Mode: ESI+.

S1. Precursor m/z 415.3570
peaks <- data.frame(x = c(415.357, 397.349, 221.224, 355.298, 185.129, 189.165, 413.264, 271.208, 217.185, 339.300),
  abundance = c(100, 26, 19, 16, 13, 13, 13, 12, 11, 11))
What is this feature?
Best ion formula, uncertain: C28H47O2+. Retention time: 9.2 min.

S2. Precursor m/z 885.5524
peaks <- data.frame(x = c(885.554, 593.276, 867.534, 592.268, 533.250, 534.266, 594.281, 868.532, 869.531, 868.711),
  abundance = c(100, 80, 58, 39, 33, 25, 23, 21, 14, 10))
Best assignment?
Peaks explained: 593.276 C35H37N4O5+, 592.268 C37H38NO6+. Best ion formula, uncertain: C55H73N4O6+. Retention time: 10.9 min.

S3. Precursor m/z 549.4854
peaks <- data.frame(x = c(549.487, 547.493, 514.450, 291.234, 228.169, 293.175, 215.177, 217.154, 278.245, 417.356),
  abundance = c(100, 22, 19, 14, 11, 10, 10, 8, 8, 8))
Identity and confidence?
Best ion formula, uncertain: C33H66NaO4+. Another ion of the same compound would help confirm this. Retention time: 10.5 min.

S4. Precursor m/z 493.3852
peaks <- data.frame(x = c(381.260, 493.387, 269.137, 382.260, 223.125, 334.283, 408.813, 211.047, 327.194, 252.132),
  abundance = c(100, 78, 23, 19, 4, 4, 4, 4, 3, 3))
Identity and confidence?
Formula candidates: C25H53N2O7+ (54% of fragment height). Retention time: 10.5 min.

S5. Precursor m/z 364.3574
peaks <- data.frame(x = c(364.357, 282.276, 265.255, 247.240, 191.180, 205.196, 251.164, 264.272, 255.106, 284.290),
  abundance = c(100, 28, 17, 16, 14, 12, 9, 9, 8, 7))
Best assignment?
Best ion formula, uncertain: C24H46NO+. This scan alone may not settle the call. Retention time: 9.2 min.

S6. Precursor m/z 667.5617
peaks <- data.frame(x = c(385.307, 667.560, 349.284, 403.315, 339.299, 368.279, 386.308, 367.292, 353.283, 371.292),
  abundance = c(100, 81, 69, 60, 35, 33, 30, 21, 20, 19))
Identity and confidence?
Likely formula C39H74N2O6 ([M+H]+, ion C39H75N2O6+). This scan alone may not settle the call. Retention time: 8.9 min.

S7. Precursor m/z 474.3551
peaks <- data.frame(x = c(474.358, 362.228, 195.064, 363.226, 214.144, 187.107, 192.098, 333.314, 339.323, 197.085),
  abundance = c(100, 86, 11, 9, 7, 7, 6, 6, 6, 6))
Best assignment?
Best ion formula, uncertain: C29H48NO4+. This scan alone may not settle the call. Retention time: 9.3 min.

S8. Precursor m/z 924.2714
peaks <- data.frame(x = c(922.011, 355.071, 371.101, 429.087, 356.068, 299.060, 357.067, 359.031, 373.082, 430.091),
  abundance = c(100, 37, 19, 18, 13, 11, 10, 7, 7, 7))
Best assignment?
Reads as siloxane background ion. Retention time: 11.0 min.

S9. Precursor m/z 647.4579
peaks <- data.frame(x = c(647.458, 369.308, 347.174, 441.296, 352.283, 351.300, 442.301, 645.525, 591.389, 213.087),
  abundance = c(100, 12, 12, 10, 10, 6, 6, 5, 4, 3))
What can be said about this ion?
Best ion formula, uncertain: C42H64O3P+. This scan alone may not settle the call. Retention time: 11.0 min.

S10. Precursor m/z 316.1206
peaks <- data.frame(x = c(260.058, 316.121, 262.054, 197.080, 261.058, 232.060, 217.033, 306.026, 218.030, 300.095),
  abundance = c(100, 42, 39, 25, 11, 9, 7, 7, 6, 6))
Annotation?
Neutral losses: C4H8 to 260.058. [M+H]+ of C17H18ClN3O, probably Bumetrizole, Cc1cc(-n2nc3ccc(Cl)cc3n2)c(O)c(C(C)(C)C)c1. This scan alone may not settle the call. Retention time: 9.0 min.
Structure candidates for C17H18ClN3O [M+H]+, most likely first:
  Bumetrizole, Cc1cc(-n2nc3ccc(Cl)cc3n2)c(O)c(C(C)(C)C)c1 (81%)
  other (19%)

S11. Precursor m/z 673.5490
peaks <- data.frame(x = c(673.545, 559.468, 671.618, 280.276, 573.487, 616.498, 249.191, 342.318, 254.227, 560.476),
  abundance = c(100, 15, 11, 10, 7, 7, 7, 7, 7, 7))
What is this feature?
Likely formula C39H74N2O5 ([M+Na]+, ion C39H74N2NaO5+). Class: Carboxylic acids and derivatives. Another ion of the same compound would help confirm this. Retention time: 10.6 min.

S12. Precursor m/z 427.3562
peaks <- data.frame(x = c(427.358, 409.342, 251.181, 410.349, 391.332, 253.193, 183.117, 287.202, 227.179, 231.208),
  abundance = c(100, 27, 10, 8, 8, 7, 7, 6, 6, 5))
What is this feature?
Peaks explained: 227.179 C17H23+, 183.117 C14H15+. Best ion formula, uncertain: C29H47O2+. Retention time: 9.3 min.

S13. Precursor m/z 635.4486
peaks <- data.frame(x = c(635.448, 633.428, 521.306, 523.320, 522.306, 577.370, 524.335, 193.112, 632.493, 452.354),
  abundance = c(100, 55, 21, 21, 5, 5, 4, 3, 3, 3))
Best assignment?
Best ion formula, uncertain: C35H64NaO8+. Another ion of the same compound would help confirm this. Retention time: 10.2 min.

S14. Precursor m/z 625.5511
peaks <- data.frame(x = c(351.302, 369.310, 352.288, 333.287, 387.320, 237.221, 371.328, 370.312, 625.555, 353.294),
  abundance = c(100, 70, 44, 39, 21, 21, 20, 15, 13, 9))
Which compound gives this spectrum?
Assigned ions: 387.320 C21H43N2O4+, 369.310 C21H41N2O3+. Ion formula C37H73N2O5+; adduct and structure open. Class: Carboxylic acids and derivatives. Retention time: 10.0 min.

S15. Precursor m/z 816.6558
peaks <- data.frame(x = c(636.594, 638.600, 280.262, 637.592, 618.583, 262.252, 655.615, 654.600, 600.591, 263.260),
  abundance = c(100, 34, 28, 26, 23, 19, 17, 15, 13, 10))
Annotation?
Neutral losses: C6H12O6 to 636.594. Main product ions: 637.592 C44H77O2+, 636.594 C40H78NO4+, 618.583 C40H76NO3+, 262.252 C18H32N+. Likely formula C46H89NO10 ([M+H]+, ion C46H90NO10+). Retention time: 10.8 min.

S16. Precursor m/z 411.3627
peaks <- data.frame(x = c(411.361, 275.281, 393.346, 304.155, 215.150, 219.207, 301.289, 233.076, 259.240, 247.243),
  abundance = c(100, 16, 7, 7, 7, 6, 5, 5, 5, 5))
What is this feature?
Best ion formula, uncertain: C29H47O+. This scan alone may not settle the call. Retention time: 10.6 min.

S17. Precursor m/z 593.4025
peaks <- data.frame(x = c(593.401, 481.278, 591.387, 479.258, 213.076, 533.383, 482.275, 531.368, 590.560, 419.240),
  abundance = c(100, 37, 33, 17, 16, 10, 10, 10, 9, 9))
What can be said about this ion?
Neutral losses: C2H4O2 to 533.383. Best ion formula, uncertain: C32H58NaO8+. This scan alone may not settle the call. Retention time: 9.6 min.

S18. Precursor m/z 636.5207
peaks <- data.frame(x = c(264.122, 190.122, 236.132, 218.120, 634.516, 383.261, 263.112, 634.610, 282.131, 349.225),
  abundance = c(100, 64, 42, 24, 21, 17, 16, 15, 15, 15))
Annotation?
Best ion formula, uncertain: C38H70NO6+. This scan alone may not settle the call. Retention time: 10.5 min.

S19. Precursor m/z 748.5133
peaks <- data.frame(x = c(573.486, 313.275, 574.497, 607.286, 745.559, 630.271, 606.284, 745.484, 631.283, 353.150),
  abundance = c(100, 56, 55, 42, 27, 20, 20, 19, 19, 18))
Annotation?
Best ion formula, uncertain: C39H75NO10P+. This scan alone may not settle the call. Retention time: 9.0 min.

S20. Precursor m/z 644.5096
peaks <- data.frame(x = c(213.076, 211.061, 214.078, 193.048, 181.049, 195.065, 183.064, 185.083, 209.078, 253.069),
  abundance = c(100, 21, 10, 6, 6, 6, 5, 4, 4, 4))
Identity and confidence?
Best ion formula, uncertain: C36H70NO8+. This scan alone may not settle the call. Retention time: 10.3 min.

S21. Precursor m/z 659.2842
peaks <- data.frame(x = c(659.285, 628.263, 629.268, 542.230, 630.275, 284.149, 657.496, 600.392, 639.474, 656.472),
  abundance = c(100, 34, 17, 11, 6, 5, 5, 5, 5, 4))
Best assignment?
Best ion formula, uncertain: C37H40N4NaO6+. This scan alone may not settle the call. Retention time: 9.1 min.
Structure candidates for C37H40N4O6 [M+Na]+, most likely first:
  C=CC1=C(C)C2=CC3=NC(=C(CC(=O)OC)C4=NC(=CC5=NC(=CC1=N2)C(C)=C5CC)C(C)=C4C(=O)OC)C(CCC(=O)OC)C3C (12%)
  C=Cc1c2[nH]c(c1C)C=C1NC(=C3c4[nH]c(c(C)c4C(=O)C3C(=O)OC)C=c3[nH]c(c(C=O)c3CC)=C2)C(CCC(=O)OCC)C1C (12%)
  other (76%)

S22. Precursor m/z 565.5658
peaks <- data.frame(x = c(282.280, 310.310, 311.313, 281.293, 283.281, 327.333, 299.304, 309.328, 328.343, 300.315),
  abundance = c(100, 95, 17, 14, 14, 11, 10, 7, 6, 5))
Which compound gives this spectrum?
Ion formula C36H73N2O2+; adduct and structure open. This scan alone may not settle the call. Retention time: 9.5 min.

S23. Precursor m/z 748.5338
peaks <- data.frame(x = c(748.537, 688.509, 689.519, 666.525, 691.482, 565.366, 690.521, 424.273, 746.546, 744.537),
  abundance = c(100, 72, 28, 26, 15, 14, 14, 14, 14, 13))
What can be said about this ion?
Best ion formula, uncertain: C41H75NNaO9+. Another ion of the same compound would help confirm this. Retention time: 10.6 min.

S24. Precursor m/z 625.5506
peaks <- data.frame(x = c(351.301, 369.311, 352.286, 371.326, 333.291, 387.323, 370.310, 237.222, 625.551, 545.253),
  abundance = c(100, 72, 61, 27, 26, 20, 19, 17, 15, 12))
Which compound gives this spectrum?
Peaks explained: 387.323 C21H43N2O4+, 371.326 C21H43N2O3+, 369.311 C21H41N2O3+, 352.286 C21H38NO3+, 351.301 C21H39N2O2+, 333.291 C21H37N2O+. Tentatively CCCCCCCCCCCCCCCC(=O)OC(CCCCCCCCCCCCC)CC(=O)NC(CCCN)C(=O)O or a related isomer (C37H72N2O5, [M+H]+). Retention time: 8.9 min.
Structure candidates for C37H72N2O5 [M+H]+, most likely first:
  CCCCCCCCCCCCCCCC(=O)OC(CCCCCCCCCCCCC)CC(=O)NC(CCCN)C(=O)O (15%)
  CCCCCCCCCCCCCCCC(=O)OC(CCCCCCCC)CCCCCCC(=O)NC(CCCN)C(=O)O (4%)
  other (81%)

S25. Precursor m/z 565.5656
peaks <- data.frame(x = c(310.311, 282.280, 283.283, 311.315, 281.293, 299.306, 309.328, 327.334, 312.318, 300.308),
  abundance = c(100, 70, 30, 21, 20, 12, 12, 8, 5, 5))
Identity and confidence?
[M+H]+ of C36H72N2O2; probably N-[2-(hexadecanoylamino)ethyl]octadecanamide, CCCCCCCCCCCCCCCCCC(=O)NCCNC(=O)CCCCCCCCCCCCCCC or a near isomer. This scan alone may not settle the call. Retention time: 9.5 min.
Structure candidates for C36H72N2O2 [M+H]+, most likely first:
  N-[2-(hexadecanoylamino)ethyl]octadecanamide, CCCCCCCCCCCCCCCCCC(=O)NCCNC(=O)CCCCCCCCCCCCCCC (74%)
  other (26%)

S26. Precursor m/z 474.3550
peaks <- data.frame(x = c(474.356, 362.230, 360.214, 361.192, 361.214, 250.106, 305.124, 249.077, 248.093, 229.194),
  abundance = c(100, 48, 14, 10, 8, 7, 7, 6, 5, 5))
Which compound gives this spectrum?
Best ion formula, uncertain: C29H48NO4+. This scan alone may not settle the call. Retention time: 9.3 min.

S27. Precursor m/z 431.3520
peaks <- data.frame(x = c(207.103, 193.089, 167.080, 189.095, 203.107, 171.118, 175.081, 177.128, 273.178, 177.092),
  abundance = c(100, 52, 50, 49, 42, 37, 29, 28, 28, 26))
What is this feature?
Fragment formulas: 203.107 C13H15O2+, 177.128 C12H17O+. Best ion formula, uncertain: C28H47O3+. Much of the strong signal is not assigned to this ion. Retention time: 10.2 min.

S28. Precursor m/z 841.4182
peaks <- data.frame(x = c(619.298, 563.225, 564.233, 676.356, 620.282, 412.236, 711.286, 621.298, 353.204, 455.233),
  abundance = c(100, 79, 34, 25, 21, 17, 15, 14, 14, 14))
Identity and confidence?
Best ion formula, uncertain: C49H61O12+. This scan alone may not settle the call. Retention time: 10.8 min.

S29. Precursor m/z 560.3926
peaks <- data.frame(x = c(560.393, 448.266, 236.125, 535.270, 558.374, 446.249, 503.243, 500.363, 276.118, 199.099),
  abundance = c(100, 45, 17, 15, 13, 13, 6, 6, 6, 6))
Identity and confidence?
Likely formula C31H55NO6 ([M+Na]+, ion C31H55NNaO6+). This scan alone may not settle the call. Retention time: 9.2 min.

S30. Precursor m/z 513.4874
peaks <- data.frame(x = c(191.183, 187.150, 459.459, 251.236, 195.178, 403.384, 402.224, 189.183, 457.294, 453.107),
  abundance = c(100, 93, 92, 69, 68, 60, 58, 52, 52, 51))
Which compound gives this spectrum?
Ion formula C32H65O4+; adduct and structure open. This scan alone may not settle the call. Much of the strong signal is not assigned to this ion. Retention time: 9.6 min.

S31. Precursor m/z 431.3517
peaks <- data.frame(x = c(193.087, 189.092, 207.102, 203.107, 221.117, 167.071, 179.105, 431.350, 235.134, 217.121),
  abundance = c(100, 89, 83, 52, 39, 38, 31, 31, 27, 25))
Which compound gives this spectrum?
Ion formula C28H47O3+; adduct and structure open. This scan alone may not settle the call. Retention time: 10.2 min.

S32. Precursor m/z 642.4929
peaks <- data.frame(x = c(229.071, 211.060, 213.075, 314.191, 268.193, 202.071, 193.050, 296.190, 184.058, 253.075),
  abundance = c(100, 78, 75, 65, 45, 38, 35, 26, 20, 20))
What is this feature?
Best ion formula, uncertain: C36H68NO8+. Another ion of the same compound would help confirm this. Retention time: 10.3 min.

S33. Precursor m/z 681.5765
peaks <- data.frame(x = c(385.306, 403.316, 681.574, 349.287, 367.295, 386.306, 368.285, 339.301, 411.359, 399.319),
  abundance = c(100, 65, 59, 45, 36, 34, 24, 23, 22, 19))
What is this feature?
Assigned ions: 403.316 C21H43N2O5+, 385.306 C21H41N2O4+. Likely formula C40H76N2O6 ([M+H]+, ion C40H77N2O6+). Retention time: 9.4 min.

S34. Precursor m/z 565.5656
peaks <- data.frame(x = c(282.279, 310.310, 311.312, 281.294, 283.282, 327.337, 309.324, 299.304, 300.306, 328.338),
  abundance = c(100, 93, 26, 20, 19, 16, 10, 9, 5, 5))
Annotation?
Assigned ions: 327.337 C20H43N2O+, 310.310 C20H40NO+, 299.304 C18H39N2O+, 282.279 C18H36NO+, 281.294 C18H37N2+. [M+H]+ of C36H72N2O2; probably N-[2-(hexadecanoylamino)ethyl]octadecanamide, CCCCCCCCCCCCCCCCCC(=O)NCCNC(=O)CCCCCCCCCCCCCCC or a near isomer. Retention time: 9.5 min.
Structure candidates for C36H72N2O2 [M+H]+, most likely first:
  N-[2-(hexadecanoylamino)ethyl]octadecanamide, CCCCCCCCCCCCCCCCCC(=O)NCCNC(=O)CCCCCCCCCCCCCCC (73%)
  other (27%)

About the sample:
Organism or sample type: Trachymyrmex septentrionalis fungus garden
Acquired on: maXis
This injection: material: fungus garden; extract: dichloromethane/methanol; method: C18 reversed phase, ESI, maXis Q-TOF
Project: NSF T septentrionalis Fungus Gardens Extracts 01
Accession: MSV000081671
